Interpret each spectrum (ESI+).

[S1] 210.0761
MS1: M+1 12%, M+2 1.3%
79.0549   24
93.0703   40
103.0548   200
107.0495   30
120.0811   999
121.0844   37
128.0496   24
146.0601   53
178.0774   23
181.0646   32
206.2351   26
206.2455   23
[M+H]+ of C10H11NO4, probably 2-(carboxyamino)-3-phenylpropanoic acid, O=C(O)NC(Cc1ccccc1)C(=O)O. Class: Carboxylic acids and derivatives. RT = 9.8 min Collision energy 55.
Assigned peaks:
  103.0548 C8H7+
  120.0811 C8H10N+ phenylalanine immonium
  146.0601 C9H8NO+ loss of CH2O2 + H2O
Chance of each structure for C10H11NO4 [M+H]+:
  2-(carboxyamino)-3-phenylpropanoic acid, O=C(O)NC(Cc1ccccc1)C(=O)O (74%)
  other (26%)

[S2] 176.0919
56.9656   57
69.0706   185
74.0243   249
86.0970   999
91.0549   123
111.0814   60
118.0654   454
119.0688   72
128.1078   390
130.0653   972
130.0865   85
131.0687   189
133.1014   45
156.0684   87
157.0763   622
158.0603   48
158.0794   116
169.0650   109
Ion C7H14NO4+, likely [M+H]+ of C7H13NO4; structure open. RT = 9.8 min Collision energy 55.

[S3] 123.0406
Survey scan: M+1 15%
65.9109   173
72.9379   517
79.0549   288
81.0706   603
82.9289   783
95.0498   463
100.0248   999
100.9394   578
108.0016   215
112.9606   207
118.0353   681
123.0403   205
Unknown. RT = 9.2 min Collision energy 55.

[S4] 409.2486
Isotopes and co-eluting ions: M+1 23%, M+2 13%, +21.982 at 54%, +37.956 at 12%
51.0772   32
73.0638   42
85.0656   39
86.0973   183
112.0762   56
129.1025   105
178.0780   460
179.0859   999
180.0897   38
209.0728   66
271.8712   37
Ion formula probably C25H33N2O3+. RT = 9.7 min Collision energy 55.
Assigned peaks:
  86.0973 C5H12N+
  112.0762 C6H10NO+
  129.1025 C6H13N2O+
  178.0780 C14H10+•
  179.0859 C14H11+

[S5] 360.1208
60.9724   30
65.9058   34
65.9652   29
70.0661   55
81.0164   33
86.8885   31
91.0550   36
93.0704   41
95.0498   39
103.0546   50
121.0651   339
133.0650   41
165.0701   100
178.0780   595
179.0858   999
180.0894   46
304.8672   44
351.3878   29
Ion formula probably C20H19NNaO4+. Class: Fluorenes. The spectrum may be mixed. RT = 9.9 min Collision energy 55.
Assigned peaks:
  70.0661 C4H8N+
  93.0704 C7H9+
  103.0546 C8H7+
  121.0651 C8H9O+
  133.0650 C9H9O+
  165.0701 C13H9+
  178.0780 C14H10+•
  179.0858 C14H11+
Chance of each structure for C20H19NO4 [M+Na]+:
  Fmoc-Pro-OH, O=C(O)C1CCCN1C(=O)OCC1c2ccccc2-c2ccccc21 (30%)
  2-(9H-fluoren-9-ylmethoxycarbonylamino)pent-4-enoic acid, C=CCC(NC(=O)OCC1c2ccccc2-c2ccccc21)C(=O)O (4%)
  other (66%)

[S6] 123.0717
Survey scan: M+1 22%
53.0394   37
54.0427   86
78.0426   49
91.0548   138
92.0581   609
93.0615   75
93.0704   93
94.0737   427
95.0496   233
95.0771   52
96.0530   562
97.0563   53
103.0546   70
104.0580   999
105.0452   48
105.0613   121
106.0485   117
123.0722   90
Unknown. RT = 9.4 min Collision energy 55.

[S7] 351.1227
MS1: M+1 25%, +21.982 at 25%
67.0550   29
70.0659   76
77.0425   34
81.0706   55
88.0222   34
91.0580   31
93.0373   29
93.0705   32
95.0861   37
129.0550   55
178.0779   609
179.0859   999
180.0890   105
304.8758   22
Small ions: 129.0550 C6H9O3+, 81.0706 C6H9+. RT = 10.0 min Collision energy 55.

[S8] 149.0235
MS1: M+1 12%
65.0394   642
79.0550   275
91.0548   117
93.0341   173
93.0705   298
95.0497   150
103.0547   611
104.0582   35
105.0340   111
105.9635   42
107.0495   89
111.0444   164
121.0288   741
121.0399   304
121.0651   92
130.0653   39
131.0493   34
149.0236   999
The ion is C8H5O3+. RT = 9.9 min Collision energy 55.

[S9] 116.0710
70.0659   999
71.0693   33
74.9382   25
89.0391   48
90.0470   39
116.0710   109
[M+H]+ of C5H9NO2, probably Proline, O=C(O)C1CCCN1. Class: Carboxylic acids and derivatives. RT = 9.4 min Collision energy 55.
Assigned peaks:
  70.0659 C4H8N+ pyrrolinium (proline/pyrrolidine immonium)
  116.0710 C5H10NO2+ (precursor)
Chance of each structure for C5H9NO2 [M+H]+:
  Proline, O=C(O)C1CCCN1 (76%)
  other (24%)

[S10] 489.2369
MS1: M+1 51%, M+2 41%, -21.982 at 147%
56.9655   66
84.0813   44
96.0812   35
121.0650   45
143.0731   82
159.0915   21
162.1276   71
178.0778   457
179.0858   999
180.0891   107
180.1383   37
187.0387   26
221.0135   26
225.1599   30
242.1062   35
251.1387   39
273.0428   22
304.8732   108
Ion formula probably C27H34N2NaO5+. This ion alone may not settle the call. RT = 9.6 min Collision energy 55.
Assigned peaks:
  84.0813 C5H10N+
  121.0650 C8H9O+
  162.1276 C11H16N+
  178.0778 C14H10+•
  179.0858 C14H11+

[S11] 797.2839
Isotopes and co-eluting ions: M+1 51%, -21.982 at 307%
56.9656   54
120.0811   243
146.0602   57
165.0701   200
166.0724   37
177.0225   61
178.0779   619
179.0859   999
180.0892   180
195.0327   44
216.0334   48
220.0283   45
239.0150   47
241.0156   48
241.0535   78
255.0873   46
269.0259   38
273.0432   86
[2M+Na]+ of C24H21NO4; best candidate, uncertain: Fmoc-phenylalanine, O=C(NC(Cc1ccccc1)C(=O)O)OCC1c2ccccc2-c2ccccc21. This ion alone may not settle the call. RT = 9.9 min Collision energy 55.
Assigned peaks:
  120.0811 C8H10N+
  146.0602 C9H8NO+
  165.0701 C13H9+
  178.0779 C14H10+•
  179.0859 C14H11+
  255.0873 C12H15O6+

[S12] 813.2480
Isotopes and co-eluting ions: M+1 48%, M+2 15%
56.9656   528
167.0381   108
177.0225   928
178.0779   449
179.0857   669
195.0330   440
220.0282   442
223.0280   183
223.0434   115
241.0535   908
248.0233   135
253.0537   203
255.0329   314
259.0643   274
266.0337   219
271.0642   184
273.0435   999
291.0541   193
Unassigned. RT = 9.7 min Collision energy 55.

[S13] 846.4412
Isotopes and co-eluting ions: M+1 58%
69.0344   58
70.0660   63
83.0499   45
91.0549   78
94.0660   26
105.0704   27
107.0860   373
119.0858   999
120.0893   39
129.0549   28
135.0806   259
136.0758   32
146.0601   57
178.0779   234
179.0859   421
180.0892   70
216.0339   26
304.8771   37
Small ions: 146.0601 C9H8NO+, 135.0806 C9H11O+, 119.0858 C9H11+, 107.0860 C8H11+, 91.0549 C7H7+. RT = 9.3 min Collision energy 55.

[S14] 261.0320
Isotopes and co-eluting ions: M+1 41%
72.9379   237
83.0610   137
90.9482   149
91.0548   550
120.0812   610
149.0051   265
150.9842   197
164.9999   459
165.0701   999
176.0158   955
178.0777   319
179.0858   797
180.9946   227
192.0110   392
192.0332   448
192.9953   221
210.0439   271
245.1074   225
Probably not a sample metabolite as such: calcium adduct ion, CaC8H14N2O3Cl+. RT = 9.7 min Collision energy 55.

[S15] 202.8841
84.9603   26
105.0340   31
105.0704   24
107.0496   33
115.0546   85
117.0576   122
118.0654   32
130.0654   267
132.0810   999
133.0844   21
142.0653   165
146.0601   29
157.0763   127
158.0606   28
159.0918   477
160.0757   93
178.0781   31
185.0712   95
Unknown. The spectrum may be mixed. RT = 9.5 min Collision energy 55.

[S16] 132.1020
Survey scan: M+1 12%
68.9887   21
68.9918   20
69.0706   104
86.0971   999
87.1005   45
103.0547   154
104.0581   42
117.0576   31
Tentatively Isoleucine, CCC(C)C(N)C(=O)O or a related isomer (C6H13NO2, [M+H]+). Class: Carboxylic acids and derivatives. This scan alone may not settle the call. RT = 9.8 min Collision energy 55.
Assigned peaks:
  69.0706 C5H9+ loss of CH5NO2
  86.0971 C5H12N+ loss of CH2O2
Chance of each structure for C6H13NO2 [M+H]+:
  Isoleucine, CCC(C)C(N)C(=O)O (61%)
  Leucine, CC(C)CC(N)C(=O)O (5%)
  other (34%)

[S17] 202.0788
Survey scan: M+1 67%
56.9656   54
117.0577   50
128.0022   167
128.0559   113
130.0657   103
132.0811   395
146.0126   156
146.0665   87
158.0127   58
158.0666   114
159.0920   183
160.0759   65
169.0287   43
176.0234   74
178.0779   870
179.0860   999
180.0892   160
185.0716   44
Not annotated. RT = 9.3 min Collision energy 55.

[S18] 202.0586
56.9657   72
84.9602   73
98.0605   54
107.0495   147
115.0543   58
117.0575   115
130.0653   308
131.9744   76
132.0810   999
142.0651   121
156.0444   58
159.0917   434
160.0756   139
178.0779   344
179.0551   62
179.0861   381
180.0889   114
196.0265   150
Small ions: 107.0495 C7H7O+, 98.0605 C5H8NO+. RT = 9.5 min Collision energy 55.

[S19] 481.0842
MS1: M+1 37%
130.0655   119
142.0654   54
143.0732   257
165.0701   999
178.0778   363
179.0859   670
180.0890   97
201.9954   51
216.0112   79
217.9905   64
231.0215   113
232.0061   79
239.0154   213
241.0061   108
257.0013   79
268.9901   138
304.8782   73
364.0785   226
Small ions: 142.0654 C10H8N+, 130.0655 C9H8N+. RT = 9.5 min Collision energy 55.

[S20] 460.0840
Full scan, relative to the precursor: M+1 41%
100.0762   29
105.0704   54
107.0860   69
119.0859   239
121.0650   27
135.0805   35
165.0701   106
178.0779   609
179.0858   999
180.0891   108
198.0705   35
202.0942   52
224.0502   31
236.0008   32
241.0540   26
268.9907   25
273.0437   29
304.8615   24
Small ions: 119.0859 C9H11+, 107.0860 C8H11+, 105.0704 C8H9+. RT = 9.5 min Collision energy 55.

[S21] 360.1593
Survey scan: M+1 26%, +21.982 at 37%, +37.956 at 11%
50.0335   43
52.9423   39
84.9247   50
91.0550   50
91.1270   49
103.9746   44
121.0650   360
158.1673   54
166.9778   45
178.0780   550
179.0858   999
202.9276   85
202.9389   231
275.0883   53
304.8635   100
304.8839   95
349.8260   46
The ion is C23H22NO3+. Class: Fluorenes. This scan alone may not settle the call. RT = 9.6 min Collision energy 55.
Assigned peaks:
  91.0550 C7H7+
  121.0650 C8H9O+
  178.0780 C14H10+•
  179.0858 C14H11+

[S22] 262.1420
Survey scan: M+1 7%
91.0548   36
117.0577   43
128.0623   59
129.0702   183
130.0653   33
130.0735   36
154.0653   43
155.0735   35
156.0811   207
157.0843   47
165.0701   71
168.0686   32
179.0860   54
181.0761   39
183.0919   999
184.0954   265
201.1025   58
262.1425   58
Tentatively 2,5-dibenzylpyrazine, c1ccc(Cc2cnc(Cc3ccccc3)cn2)cc1 or a related isomer (C18H16N2, [M+H]+). The selected precursor is its M+1 isotope peak. RT = 9.9 min Collision energy 55.

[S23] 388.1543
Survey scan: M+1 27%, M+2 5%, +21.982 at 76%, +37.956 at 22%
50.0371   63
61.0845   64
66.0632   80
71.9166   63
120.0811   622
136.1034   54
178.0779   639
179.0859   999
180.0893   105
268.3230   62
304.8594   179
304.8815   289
[M+H]+ of C24H21NO4; best candidate, uncertain: Fmoc-phenylalanine, O=C(NC(Cc1ccccc1)C(=O)O)OCC1c2ccccc2-c2ccccc21. This ion alone may not settle the call. RT = 9.8 min Collision energy 55.
Assigned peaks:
  120.0811 C8H10N+
  178.0779 C14H10+•
  179.0859 C14H11+

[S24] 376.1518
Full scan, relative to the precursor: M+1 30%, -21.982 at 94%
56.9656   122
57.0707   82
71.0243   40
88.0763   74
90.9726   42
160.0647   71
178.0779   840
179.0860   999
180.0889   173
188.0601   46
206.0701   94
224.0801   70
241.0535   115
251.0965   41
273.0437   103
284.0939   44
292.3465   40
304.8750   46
Ion C21H23NNaO4+, likely [M+Na]+ of C21H23NO4; structure open. This ion alone may not settle the call. RT = 9.9 min Collision energy 55.
Assigned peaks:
  57.0707 C4H9+
  88.0763 C4H10NO+
  178.0779 C14H10+•
  179.0860 C14H11+

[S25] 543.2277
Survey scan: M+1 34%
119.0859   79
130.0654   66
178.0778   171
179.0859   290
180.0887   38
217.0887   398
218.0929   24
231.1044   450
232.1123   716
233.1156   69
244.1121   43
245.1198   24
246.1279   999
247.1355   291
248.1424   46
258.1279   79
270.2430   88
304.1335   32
Small ions: 130.0654 C9H8N+, 119.0859 C9H11+. RT = 9.3 min Collision energy 55.

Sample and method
Organism: Bacteroides thetaiotaomicron
Mass spectrometer: Thermo Q-Exactive HF
Preparation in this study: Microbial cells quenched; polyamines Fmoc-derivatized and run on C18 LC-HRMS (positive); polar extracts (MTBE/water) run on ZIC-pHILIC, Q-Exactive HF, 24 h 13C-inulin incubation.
Sample: method: Fmoc-derivatization-LC-HRMS; material: microbial cells; treatment: 13C-labelled inulin tracer; strain: ATCC 29148; time: 24 h
Data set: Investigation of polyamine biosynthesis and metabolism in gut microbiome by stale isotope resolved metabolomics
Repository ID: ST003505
